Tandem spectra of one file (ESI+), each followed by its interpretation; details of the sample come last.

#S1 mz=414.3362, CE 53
55.0547(3) = C4H7+
56.0498(5) = C3H6N+
67.0543(2) = C5H7+
79.0542(3) = C6H7+
81.0701(3) = C6H9+
86.0461(2)
91.0541(4) = C7H7+
92.0015(8)
92.0068(3)
98.0966(22) = C6H12N+
100.9331(2)
119.0852(2) = C9H11+
187.8951(2)
231.2025(2)
338.9891(2)
341.0851(2)
374.3154(2)
414.3370(100) = C27H44NO2+ (precursor)
-> Likely formula C27H43NO2 ([M+H]+, ion C27H44NO2+). This scan alone may not settle the call. Confidence 0.85. Observed at 4.3 min.
Ranked candidates for C27H43NO2 [M+H]+: Ziebeimine, CC1CCC2C(C)C3=C(CN2C1)C1CC2C(CC(O)C4CC(O)CCC42C)C1CC3 14%; something else 86%

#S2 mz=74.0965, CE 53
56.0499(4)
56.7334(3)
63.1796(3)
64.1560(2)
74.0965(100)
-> Ion formula C4H12N+; adduct and structure open. This scan alone may not settle the call. Observed at 4.0 min.

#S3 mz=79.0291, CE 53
52.0187(100) = C3H2N+ loss of HCN
60.8175(9)
70.1126(9)
72.0227(11)
74.0455(10)
75.7540(9)
79.0289(15) = C4H3N2+ (precursor)
-> Likely formula C4H2N2 ([M+H]+, ion C4H3N2+). Confidence 0.85. Observed at 4.0 min.
Ranked candidates for C4H2N2 [M+H]+: fumaronitrile, N#CC=CC#N 12%; something else 88%

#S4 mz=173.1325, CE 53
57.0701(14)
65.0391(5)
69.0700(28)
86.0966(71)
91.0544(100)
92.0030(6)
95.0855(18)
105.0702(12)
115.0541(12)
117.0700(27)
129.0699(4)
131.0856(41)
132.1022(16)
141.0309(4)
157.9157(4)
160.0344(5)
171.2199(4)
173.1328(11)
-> Precursor loses C3H6 to 131.0856, C4H8 to 117.0700, C5H8 to 105.0702, C6H6 to 95.0855. By mass alone: 131.0856 C10H11+, 117.0700 C9H9+, 115.0541 C9H7+, 105.0702 C8H9+, 95.0855 C7H11+, 91.0544 C7H7+, 69.0700 C5H9+, 65.0391 C5H5+. Commonly read as 91.0544 (benzyl or tropylium), though other structures fit. Observed at 4.1 min.

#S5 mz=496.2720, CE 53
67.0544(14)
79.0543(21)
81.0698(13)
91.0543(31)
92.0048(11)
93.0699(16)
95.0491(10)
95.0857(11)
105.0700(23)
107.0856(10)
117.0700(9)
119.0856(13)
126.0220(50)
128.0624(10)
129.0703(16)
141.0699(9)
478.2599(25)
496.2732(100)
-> By mass alone: 141.0699 C11H9+, 129.0703 C10H9+, 119.0856 C9H11+, 117.0700 C9H9+, 107.0856 C8H11+, 105.0700 C8H9+, 95.0857 C7H11+, 95.0491 C6H7O+, 93.0699 C7H9+, 91.0543 C7H7+, 81.0698 C6H9+, 79.0543 C6H7+, 67.0544 C5H7+. Commonly read as 91.0543 (benzyl or tropylium), though other structures fit. Observed at 4.3 min.

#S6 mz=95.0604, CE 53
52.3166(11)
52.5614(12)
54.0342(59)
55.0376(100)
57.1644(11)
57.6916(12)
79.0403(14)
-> Ion formula C5H7N2+; adduct and structure open. This scan alone may not settle the call. Some main peaks are unassigned, so the spectrum may be mixed. Observed at 4.2 min.

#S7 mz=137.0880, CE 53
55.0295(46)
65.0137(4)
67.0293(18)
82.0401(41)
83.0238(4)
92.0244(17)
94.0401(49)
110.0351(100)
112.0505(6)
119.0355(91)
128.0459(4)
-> Unknown. The spectrum may be mixed. Observed at 4.5 min.

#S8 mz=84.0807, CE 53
56.0498(33) = C3H6N+ loss of C2H4
65.9057(10)
84.0809(100) = C5H10N+ (precursor)
-> Ion formula C5H10N+; adduct and structure open. This scan alone may not settle the call. Confidence 0.98. The spectrum may be mixed. Observed at 4.5 min.
Ranked candidates for C5H9N [M+H]+: Pentanenitrile, CCCCC#N 11%; 2-Methylbutyronitrile, CCC(C)C#N 4%; something else 85%

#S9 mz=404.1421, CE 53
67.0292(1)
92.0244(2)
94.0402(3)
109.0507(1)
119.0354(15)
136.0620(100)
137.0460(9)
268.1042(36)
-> By mass alone: 137.0460 C5H5N4O+, 136.0620 C5H6N5+, 119.0354 C5H3N4+. Commonly read as 136.0620 (protonated adenine), though other structures fit. Tentative formulas, best first: C14H22N5O9+ (score 0.14, explains 100%). Observed at 4.4 min.

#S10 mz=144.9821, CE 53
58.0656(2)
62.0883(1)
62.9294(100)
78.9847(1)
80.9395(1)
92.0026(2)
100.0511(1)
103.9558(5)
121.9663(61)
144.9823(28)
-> Likely inorganic or metal-containing ion. Confidence 0.80. Observed at 4.0 min.

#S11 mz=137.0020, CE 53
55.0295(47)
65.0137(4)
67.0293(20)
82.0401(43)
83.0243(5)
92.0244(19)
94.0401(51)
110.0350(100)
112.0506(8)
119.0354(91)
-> By mass alone: 55.0295 C2H3N2+. The spectrum may be mixed. Observed at 4.5 min.

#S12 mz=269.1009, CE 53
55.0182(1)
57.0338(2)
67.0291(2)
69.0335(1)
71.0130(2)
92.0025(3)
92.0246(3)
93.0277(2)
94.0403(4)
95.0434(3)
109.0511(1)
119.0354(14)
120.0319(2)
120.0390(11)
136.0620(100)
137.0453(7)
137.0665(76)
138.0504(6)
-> By mass alone: 136.0620 C5H6N5+, 119.0354 C5H3N4+. Commonly read as 136.0620 (protonated adenine), though other structures fit. The spectrum may be mixed. Observed at 4.3 min.

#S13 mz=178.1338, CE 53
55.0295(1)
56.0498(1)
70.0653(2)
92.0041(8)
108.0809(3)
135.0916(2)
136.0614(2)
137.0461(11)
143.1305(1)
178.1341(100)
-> Ion formula probably C10H16N3+. Observed at 4.3 min.

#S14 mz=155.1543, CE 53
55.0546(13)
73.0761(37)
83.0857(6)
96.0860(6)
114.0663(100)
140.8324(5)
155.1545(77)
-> Ion formula probably C9H19N2+. Observed at 4.1 min.

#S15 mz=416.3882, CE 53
55.0547(2) = C4H7+
67.0545(4) = C5H7+
69.0701(6) = C5H9+
79.0545(5) = C6H7+
81.0701(2) = C6H9+
84.0809(4) = C5H10N+
91.0543(9) = C7H7+
92.0030(2)
93.0701(3) = C7H9+
95.0860(3) = C7H11+
105.0702(5) = C8H9+
107.0860(3) = C8H11+
110.0963(4) = C7H12N+
119.0854(2) = C9H11+
187.1484(3) = C14H19+
210.2220(5) = C14H28N+
262.2155(9)
416.3892(100) = C28H50NO+ (precursor)
-> Ion formula probably C28H50NO+. This spectrum alone may not be enough to confirm it. Confidence 0.75. Observed at 3.9 min.

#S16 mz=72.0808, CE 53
52.2730(1)
55.0545(1) = C4H7+ loss of NH3
56.0499(11) = C3H6N+ loss of CH4
57.0577(33)
61.7468(2)
62.6993(1)
70.0653(10)
70.2597(1)
72.0809(100) = C4H10N+ (precursor)
-> Ion formula C4H10N+; adduct and structure open. Confidence 1.00. Observed at 4.5 min.

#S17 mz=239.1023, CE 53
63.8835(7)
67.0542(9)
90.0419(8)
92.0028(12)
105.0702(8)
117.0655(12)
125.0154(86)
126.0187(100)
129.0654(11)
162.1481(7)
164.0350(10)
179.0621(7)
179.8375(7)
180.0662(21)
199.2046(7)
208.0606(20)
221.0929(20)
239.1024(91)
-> Ion formula C13H17ClNO+; adduct and structure open. What was isolated is the M+1 isotope of that ion. Observed at 3.9 min.

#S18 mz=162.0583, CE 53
58.0656(100) = C3H8N+
58.9953(88) = C2H3S+
73.0109(22) = C3H5S+ loss of C3H7NO2
85.8703(17)
88.0393(24) = C3H6NO2+ loss of C3H6S
99.0264(31) = C5H7S+ loss of CH5NO2
146.0965(61)
151.0629(21)
162.0584(65) = C6H12NO2S+ (precursor)
-> Ion formula probably C6H12NO2S+. Confidence 0.88. Observed at 4.2 min.
Ranked candidates for C6H11NO2S [M+H]+: CC1(C)NC(C(=O)O)CS1 12%; 6-methylthiomorpholine-3-carboxylic acid, CC1CNC(C(=O)O)CS1 11%; 2-ethyl-1,3-thiazolidine-4-carboxylic acid, CCC1NC(C(=O)O)CS1 11%; something else 66%

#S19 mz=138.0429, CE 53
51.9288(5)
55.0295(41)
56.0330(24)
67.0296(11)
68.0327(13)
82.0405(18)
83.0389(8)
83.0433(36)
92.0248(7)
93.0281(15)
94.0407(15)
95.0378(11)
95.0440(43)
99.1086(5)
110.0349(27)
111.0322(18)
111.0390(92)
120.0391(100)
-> By mass alone: 110.0349 C4H4N3O+, 92.0248 C4H2N3+, 82.0405 C3H4N3+, 67.0296 C3H3N2+, 55.0295 C2H3N2+. The spectrum may be mixed. Observed at 4.4 min.

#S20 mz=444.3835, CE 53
55.0544(8) = C4H7+
60.8923(3)
67.0544(4) = C5H7+
69.0699(4) = C5H9+
79.0542(5) = C6H7+
81.0700(7) = C6H9+
84.0806(3) = C5H10N+
91.0542(8) = C7H7+
93.0699(4) = C7H9+
105.0699(7) = C8H9+
110.0964(4) = C7H12N+
122.0970(4) = C8H12N+
132.0807(3) = C9H10N+
134.0959(3) = C9H12N+
260.2019(4) = C17H26NO+
267.7661(3)
426.3719(17)
444.3836(100) = C29H50NO2+ (precursor)
-> Ion formula C29H50NO2+; adduct and structure open. Confidence 0.91. Observed at 4.2 min.

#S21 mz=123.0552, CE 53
53.0390(5) = C4H5+ loss of C2H2N2O
78.0341(5) = C5H4N+ loss of CH3NO
79.8913(2)
80.0496(54) = C5H6N+ loss of HNCO
91.9054(2)
92.0041(5)
95.0606(4) = C5H7N2+ loss of CO
96.0444(17) = C5H6NO+ loss of HCN
103.0167(3)
123.0554(100) = C6H7N2O+ (precursor)
-> Likely Nicotinamide, NC(=O)c1cccnc1 or a close isomer (C6H6N2O, [M+H]+). Class: Pyridines and derivatives. Confidence 0.77. Observed at 4.2 min.
Ranked candidates for C6H6N2O [M+H]+: Nicotinamide, NC(=O)c1cccnc1 45%; something else 55%

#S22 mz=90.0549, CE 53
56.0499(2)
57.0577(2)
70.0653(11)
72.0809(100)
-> Ion formula C3H8NO2+; adduct and structure open. Some main peaks are unassigned, so the spectrum may be mixed. The spectrum may be mixed. Observed at 4.5 min.

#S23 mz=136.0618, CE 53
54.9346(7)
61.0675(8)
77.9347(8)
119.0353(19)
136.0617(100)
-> Ion formula C5H6N5+; adduct and structure open. May be an in-source fragment. Observed at 4.2 min.

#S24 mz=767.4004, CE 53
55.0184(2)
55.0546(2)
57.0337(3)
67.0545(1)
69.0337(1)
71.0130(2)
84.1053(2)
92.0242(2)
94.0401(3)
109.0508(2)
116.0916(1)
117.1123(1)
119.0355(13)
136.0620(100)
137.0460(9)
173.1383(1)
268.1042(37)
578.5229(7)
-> By mass alone: 137.0460 C5H5N4O+, 136.0620 C5H6N5+, 119.0355 C5H3N4+. Commonly read as 136.0620 (protonated adenine), though other structures fit. Observed at 4.3 min.

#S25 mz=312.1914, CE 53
68.0499(4) = C4H6N+
70.0653(100) = C4H8N+
92.0019(6)
110.0966(56) = C7H12N+
138.0918(7) = C8H12NO+
167.1179(16) = C9H15N2O+
169.1342(12) = C9H17N2O+
215.1400(10) = C10H19N2O3+ loss of C5H7NO
312.1918(74) = C15H26N3O4+ (precursor)
-> Ion formula probably C15H26N3O4+. Confidence 0.50. Observed at 4.2 min.
Ranked candidates for C15H25N3O4 [M+H]+: Pro-Pro-Val, CC(C)C(NC(=O)C1CCCN1C(=O)C1CCCN1)C(=O)O 21%; something else 79%

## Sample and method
Organism or sample type: Mus musculus
MS platform: Thermo Q Exactive Orbitrap
Preparation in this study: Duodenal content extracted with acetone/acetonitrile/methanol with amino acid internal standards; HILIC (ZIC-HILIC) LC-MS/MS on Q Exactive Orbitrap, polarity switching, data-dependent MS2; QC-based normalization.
Treatment: intracerebroventricular leptin
Material: duodenum intestinal content
Time: 4 h after injection
Dose: 3 µg per mouse
This injection: chromatography: HILIC; Merck SeQuant ZIC-HILIC (150 x 2.1 mm, 5 µm)
Study: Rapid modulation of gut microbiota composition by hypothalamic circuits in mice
